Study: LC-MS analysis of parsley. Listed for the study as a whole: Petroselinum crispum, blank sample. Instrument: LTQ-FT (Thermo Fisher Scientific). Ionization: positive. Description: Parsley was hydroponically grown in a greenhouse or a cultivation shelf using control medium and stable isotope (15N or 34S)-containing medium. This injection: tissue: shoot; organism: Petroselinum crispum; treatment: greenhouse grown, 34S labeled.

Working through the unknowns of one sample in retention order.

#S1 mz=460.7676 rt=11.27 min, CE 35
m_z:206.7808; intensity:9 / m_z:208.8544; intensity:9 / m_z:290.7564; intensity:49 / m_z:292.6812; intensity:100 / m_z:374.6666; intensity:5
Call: Likely inorganic or metal-containing ion.

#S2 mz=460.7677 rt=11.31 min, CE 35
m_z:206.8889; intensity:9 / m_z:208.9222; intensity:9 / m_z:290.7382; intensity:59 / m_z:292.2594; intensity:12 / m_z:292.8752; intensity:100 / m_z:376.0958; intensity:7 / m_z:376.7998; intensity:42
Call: Likely inorganic or metal-containing ion.

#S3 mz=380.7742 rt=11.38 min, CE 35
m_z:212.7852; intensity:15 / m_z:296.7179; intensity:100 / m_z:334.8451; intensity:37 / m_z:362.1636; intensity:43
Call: Likely inorganic or metal-containing ion.

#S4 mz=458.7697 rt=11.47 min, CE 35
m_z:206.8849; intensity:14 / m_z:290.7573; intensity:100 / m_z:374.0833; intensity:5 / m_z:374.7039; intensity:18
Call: Likely inorganic or metal-containing ion.

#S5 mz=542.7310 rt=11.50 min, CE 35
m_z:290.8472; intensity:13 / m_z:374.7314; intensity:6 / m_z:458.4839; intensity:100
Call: Likely inorganic or metal-containing ion. A better scan would help confirm this.

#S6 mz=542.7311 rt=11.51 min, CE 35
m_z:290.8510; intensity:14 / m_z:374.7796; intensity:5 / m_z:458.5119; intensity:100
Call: Likely inorganic or metal-containing ion. A better scan would help confirm this.

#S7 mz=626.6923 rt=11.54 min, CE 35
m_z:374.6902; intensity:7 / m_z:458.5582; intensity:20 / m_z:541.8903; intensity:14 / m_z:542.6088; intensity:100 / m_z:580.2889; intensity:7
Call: Likely inorganic or metal-containing ion.

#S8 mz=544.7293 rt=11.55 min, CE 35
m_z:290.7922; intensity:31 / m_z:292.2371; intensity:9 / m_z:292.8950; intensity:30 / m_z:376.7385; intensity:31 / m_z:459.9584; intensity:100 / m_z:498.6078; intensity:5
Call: Likely inorganic or metal-containing ion.
